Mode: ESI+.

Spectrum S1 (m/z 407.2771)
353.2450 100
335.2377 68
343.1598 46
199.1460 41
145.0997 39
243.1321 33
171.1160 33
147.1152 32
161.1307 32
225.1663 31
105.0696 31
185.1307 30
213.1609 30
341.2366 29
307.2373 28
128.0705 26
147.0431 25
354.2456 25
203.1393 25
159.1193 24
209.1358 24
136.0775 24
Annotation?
Composition C24H39O5+; not identified further. Much of the strong signal is not assigned to this ion. tR 349 s.

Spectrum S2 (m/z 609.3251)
180.1009 100 C10H14NO2+
303.1681 48 C17H23N2O3+
181.1055 14
304.1707 9
484.2380 6
301.1521 6 C17H21N2O3+
182.0795 5
124.0739 5
358.1804 5 C24H24NO2+
164.0691 4
347.1548 4
357.1785 4
607.2772 3
464.2219 3
485.2421 3
166.0796 3
287.1414 3
136.0716 2
182.1037 2
343.1626 2
302.1540 2
463.2169 2
What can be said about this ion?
Likely formula C33H44N4O7 ([M+H]+, ion C33H45N4O7+). Likely class: Tetrapyrroles and derivatives. (p = 0.84). tR 353 s.
Chance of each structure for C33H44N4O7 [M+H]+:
CCC1=C(C)C(Cc2[nH]c(Cc3[nH]c(CC4NC(=O)C(C)=C4CCO)c(C)c3CCC(=O)O)c(CCC(=O)O)c2C)NC1=O: 0.30
CC=C1C(=O)NC(Cc2[nH]c(Cc3[nH]c(=CC4NC(=O)C(C)C4CC)c(=CO)c3CCC(=O)O)c(CCC(=O)O)c2C)C1C: 0.04
CCC1C(=O)NC(Cc2[nH]c(Cc3[nH]c(C=C4NC(=O)C(C)C4CC)c(C)c3CCC(=O)O)c(CCC(=O)O)c2C)C1=CO: 0.04
something else: 0.62

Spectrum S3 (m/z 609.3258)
180.1010 100 C10H14NO2+
303.1706 42 C17H23N2O3+
484.2416 17 C26H34N3O6+
182.0793 15 C7H10N4O2+•
355.2621 14 C24H35O2+
181.1032 13
287.1367 10 C16H19N2O3+
304.1741 7
124.0756 7 C7H10NO+
164.0701 7 C9H10NO2+
485.2443 6
317.1498 5 C17H21N2O4+
361.1762 4
166.0863 3
373.2737 3
356.2630 3
120.0797 3
183.0864 3
177.0537 3
136.0760 3
193.0826 3
145.0990 2
Which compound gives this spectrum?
Likely formula C33H44N4O7 ([M+H]+, ion C33H45N4O7+). Likely class: Tetrapyrroles and derivatives. (p = 0.83). tR 363 s.
Chance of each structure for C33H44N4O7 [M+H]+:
CCC1=C(C)C(Cc2[nH]c(Cc3[nH]c(CC4NC(=O)C(C)=C4CCO)c(C)c3CCC(=O)O)c(CCC(=O)O)c2C)NC1=O: 0.30
CC=C1C(=O)NC(Cc2[nH]c(Cc3[nH]c(=CC4NC(=O)C(C)C4CC)c(=CO)c3CCC(=O)O)c(CCC(=O)O)c2C)C1C: 0.04
CCC1C(=O)NC(Cc2[nH]c(Cc3[nH]c(C=C4NC(=O)C(C)C4CC)c(C)c3CCC(=O)O)c(CCC(=O)O)c2C)C1=CO: 0.04
something else: 0.62

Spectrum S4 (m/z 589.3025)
464.2177 100 C26H30N3O5+
465.2236 78 C28H33O6+
466.2305 43 C26H32N3O5+
348.2060 24 C22H26N3O+
421.2350 23
589.3014 21 precursor
406.2113 20 C24H28N3O3+
346.1903 17 C22H24N3O+
392.1956 16 C23H26N3O3+
467.2361 13
405.2044 9 C26H29O4+
299.1374 8 C17H19N2O3+
462.2008 8 C26H28N3O5+
333.1824 8
343.1650 8 C19H23N2O4+
349.2088 7
447.2147 6 C28H31O5+
422.2383 6
301.1538 5 C17H21N2O3+
463.2069 5
407.2148 5
393.1990 4
Identity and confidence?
Likely formula C33H40N4O6 ([M+H]+, ion C33H41N4O6+). Likely class: Tetrapyrroles and derivatives. (p = 0.87). tR 366 s.
Chance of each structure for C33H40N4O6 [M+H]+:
CC=C1C(=CC2=NC(=Cc3[nH]c(CC4NC(=O)C(CC)=C4C)c(C)c3CCC(=O)O)C(CCC(=O)O)=C2C)NC(=O)C1C (in silico): 0.13
something else: 0.87

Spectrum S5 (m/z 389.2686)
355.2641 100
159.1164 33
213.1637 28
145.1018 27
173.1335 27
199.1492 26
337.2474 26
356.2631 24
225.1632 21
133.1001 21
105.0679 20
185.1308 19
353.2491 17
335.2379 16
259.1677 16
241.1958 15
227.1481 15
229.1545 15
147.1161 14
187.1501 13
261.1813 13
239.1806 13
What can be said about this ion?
Composition C24H37O4+; not identified further. tR 370 s.

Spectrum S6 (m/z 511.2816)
511.2804 100 precursor
130.0854 45 C6H12NO2+
144.1010 38 C7H14NO2+
331.1902 17 C20H27O4+
145.1009 16 C11H13+
243.1420 15 C13H23O2S+
159.1153 15
308.1636 11
119.0865 11
201.1614 10
132.0873 10
187.1486 10 C14H19+
274.1036 9
117.0689 9 C9H9+
133.1015 9 C10H13+
148.0933 9
131.0859 9
312.0987 8
163.0366 8
114.0655 8
376.2463 8 C22H34NO4+
452.2065 8 C23H34NO6S+ loss of C3H9N
Which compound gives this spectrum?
Tentative composition C26H43N2O6S+. A better scan would help confirm this. (p = 0.71). tR 344 s.
Chance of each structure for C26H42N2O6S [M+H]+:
Leukotriene d4 methyl ester, CCCCCC=CCC=CC=CC=CC(SCC(N)C(=O)NCC(=O)O)C(O)CCCC(=O)OC: 0.25
something else: 0.75

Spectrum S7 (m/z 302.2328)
243.1580 100 C13H23O4+ loss of C3H9N
302.2320 91 precursor
144.1008 49 C7H14NO2+
159.1357 23
180.1030 14
141.1296 10
129.0757 9
123.1150 8
244.1608 7
278.1086 7
113.1311 6
91.0539 5 C7H7+
183.0352 5
196.1139 5
133.1025 4
202.0398 4
177.0568 4
186.0174 4
202.1501 4
142.1271 4
155.0953 4
165.0139 4
Best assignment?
Tentatively the lipid CAR 9:0 (C16H31NO4, [M+H]+). (p = 0.58). tR 336 s.

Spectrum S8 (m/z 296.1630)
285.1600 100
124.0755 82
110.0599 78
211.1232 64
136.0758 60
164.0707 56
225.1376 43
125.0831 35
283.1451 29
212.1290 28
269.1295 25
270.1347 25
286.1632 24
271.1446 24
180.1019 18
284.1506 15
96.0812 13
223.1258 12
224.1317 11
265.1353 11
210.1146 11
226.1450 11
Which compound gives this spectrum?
By mass alone: 136.0758 C8H10NO+, 124.0755 C7H10NO+, 96.0812 C6H10N+. No confident formula. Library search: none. tR 323 s.

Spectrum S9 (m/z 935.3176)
583.2535 100
759.2850 45 C39H43N4O12+
584.2568 43
760.2874 20
935.3147 19 precursor
297.1219 11 C17H17N2O3+
585.2596 9
761.2891 5
473.1533 3
741.2783 2
Identity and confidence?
Tentative composition C45H51N4O18+. (p = 0.54). tR 357 s.

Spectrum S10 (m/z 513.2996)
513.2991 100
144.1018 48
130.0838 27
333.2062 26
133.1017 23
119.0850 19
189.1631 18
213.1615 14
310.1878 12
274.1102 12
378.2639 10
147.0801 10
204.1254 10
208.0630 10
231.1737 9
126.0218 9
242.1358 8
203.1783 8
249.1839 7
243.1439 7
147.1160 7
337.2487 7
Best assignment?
By mass alone: 147.1160 C11H15+, 144.1018 C7H14NO2+, 133.1017 C10H13+, 119.0850 C9H11+. No confident formula. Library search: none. tR 369 s.

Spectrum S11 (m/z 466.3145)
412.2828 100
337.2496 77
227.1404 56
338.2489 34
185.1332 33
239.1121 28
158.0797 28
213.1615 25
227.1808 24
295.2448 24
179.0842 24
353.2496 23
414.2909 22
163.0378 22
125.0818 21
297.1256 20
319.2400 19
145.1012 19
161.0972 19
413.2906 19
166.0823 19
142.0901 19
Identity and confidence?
Composition C26H44NO6+; not identified further. tR 355 s.

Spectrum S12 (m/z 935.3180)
583.2543 100
759.2863 50 C39H43N4O12+
584.2569 38
760.2880 23
935.3203 22 precursor
297.1218 15 C17H17N2O3+
585.2581 7
761.2882 5
741.2745 5
473.1564 3
742.2764 2
Annotation?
Tentative composition C45H51N4O18+. (p = 0.54). tR 358 s.

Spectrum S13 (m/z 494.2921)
414.3374 100 C27H44NO2+ loss of SO3
396.3279 38
415.3365 24
397.3282 20
494.2922 13 precursor
180.0986 11
312.1376 9
491.2139 8
221.0811 8 C12H13O4+
157.1070 7
251.0847 7
155.0310 7
163.0404 7
119.0839 7
314.1307 7
98.0961 7 C6H12N+
208.0984 7 C8H18NO3S+
185.0139 6
308.1212 6
343.1632 6
411.1522 6
452.1434 6
What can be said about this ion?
Tentative composition C27H44NO5S+. (p = 0.69). tR 334 s.

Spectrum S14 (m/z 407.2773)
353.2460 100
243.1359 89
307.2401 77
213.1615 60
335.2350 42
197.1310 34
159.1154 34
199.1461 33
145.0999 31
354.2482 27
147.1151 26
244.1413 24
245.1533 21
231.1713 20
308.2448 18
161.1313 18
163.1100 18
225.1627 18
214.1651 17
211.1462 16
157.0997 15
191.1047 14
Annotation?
3-alpha-7-beta-12-keto, CC(CCC(=O)O)C1CCC2C3C(O)CC4CC(O)CCC4(C)C3CC(=O)C12C or a close isomer (C24H38O5, [M+H]+). tR 352 s.

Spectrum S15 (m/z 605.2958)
464.2160 100 C26H30N3O5+
156.0765 51 C6H10N3O2+
180.1005 39 C10H14NO2+
297.1240 37 C17H17N2O3+
463.2136 34 C31H29NO3+•
465.2206 33
462.2013 28 C26H28N3O5+
173.1306 26
603.3780 25
120.0797 24 C8H10N+
480.2137 23
287.1416 20 C21H19O+
466.2050 19
343.1613 18 C14H23N4O6+
116.0712 17 C5H10NO2+
390.1804 17 C23H24N3O3+
466.2235 17
481.2090 16
129.1040 15
192.1064 15
330.1563 15 C18H22N2O4+•
274.1484 14
Annotation?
Tentative composition C33H41N4O7+. Likely class: Tetrapyrroles and derivatives. (p = 0.53). tR 340 s.

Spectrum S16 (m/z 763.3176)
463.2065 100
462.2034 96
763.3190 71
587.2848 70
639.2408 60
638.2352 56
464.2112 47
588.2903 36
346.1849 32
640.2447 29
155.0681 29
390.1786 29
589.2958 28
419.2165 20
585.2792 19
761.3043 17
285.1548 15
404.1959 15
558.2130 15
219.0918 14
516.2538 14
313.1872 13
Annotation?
Mass differences fit C6H8O6 to 587.2848. No confident formula. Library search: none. tR 339 s.

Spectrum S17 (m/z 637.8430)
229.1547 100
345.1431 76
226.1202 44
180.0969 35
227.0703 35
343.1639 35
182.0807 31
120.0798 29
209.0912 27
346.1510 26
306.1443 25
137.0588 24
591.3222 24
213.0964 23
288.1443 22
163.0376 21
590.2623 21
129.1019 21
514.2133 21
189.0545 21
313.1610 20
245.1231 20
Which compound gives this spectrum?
By mass alone: 120.0798 C8H10N+. No confident formula. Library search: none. tR 322 s.

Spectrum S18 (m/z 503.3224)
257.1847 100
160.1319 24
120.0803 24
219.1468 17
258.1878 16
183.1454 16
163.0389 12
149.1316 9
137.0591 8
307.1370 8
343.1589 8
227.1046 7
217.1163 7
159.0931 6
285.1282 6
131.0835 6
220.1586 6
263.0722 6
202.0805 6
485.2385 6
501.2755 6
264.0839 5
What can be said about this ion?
By mass alone: 149.1316 C11H17+, 120.0803 C8H10N+. No confident formula. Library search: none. tR 341 s.

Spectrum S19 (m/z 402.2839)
402.2843 100 precursor
155.1424 50 C10H19O+
163.1476 40 C12H19+
95.0855 27 C7H11+
137.1331 22
144.1007 22 C7H14NO2+
121.1017 20 C9H13+
181.1574 19 C12H21O+
107.0831 17
241.1793 13 C14H25O3+
325.2015 12 C18H29O5+ loss of C3H11NO
164.1496 11
223.1719 10
123.1138 9
105.0695 8 C8H9+
199.1673 8
343.2055 8
94.0721 7
280.1109 7
180.1021 7 C10H14NO2+
145.0464 7
163.0823 6
What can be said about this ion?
Likely formula C21H39NO6 ([M+H]+, ion C21H40NO6+). (p = 0.83). tR 359 s.

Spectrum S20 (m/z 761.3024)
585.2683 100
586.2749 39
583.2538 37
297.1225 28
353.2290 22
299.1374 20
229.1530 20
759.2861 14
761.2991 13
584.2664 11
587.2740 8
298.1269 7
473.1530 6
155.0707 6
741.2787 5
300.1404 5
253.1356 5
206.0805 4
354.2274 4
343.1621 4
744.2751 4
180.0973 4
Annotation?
Mass differences fit C6H8O6 to 585.2683. By mass alone: 155.0707 C8H11O3+. No confident formula. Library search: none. tR 373 s.

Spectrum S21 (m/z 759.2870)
583.2534 100 C33H35N4O6+
584.2562 37
297.1227 36 C17H17N2O3+
759.2847 16 precursor
298.1257 12
585.2630 10
583.3577 6
299.1379 5 C17H19N2O3+
565.2385 5
285.1230 4 C16H17N2O3+
586.2715 4
301.1490 3
403.1530 3
524.2454 3
279.1076 3
583.0474 3
742.2903 3
175.0419 3
743.2896 3
102.0540 3
473.1519 3
136.0733 3
Identity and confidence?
Likely formula C39H42N4O12 ([M+H]+, ion C39H43N4O12+). Likely class: Tetrapyrroles and derivatives. A better scan would help confirm this. (p = 0.83). tR 370 s.

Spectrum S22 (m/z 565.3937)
565.3917 100 precursor
175.1179 11 C6H15N4O2+
547.3828 6 C30H51N4O5+ loss of H2O
494.3363 6 C30H44N3O3+ loss of H9NO3
163.0390 5 C9H7O3+
158.0898 4
563.3588 4
127.0394 3 C6H7O3+
343.1609 3 C14H23N4O6+
287.1458 3 C12H21N3O5+•
115.0861 3 C5H11N2O+
211.1455 3
337.2512 2
159.0937 2
124.0755 2 C7H10NO+
151.0714 2 C4H11N2O4+
548.3900 2 C30H52N4O5+•
237.1079 2 C8H17N2O6+
201.0981 2 C7H13N4O3+
138.0879 2 C3H12N3O3+
159.1174 2
217.0802 2 C8H13N2O5+
Which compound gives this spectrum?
Likely Arg-CA, CC(CCC(=O)NC(CCCNC(=N)N)C(=O)O)C1CCC2C3C(O)CC4CC(O)CCC4(C)C3CC(O)C12C or a close isomer (C30H52N4O6, [M+H]+). Likely class: Steroids and steroid derivatives. (p = 0.74). tR 344 s.
Chance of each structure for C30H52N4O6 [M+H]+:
Arg-CA, CC(CCC(=O)NC(CCCNC(=N)N)C(=O)O)C1CCC2C3C(O)CC4CC(O)CCC4(C)C3CC(O)C12C: 0.10
something else: 0.90

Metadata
The study covers: Homo sapiens, Rattus norvegicus
Mass spectrometer: maXis
Preparation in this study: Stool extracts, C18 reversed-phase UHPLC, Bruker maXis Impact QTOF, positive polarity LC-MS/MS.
Material: stool
Method: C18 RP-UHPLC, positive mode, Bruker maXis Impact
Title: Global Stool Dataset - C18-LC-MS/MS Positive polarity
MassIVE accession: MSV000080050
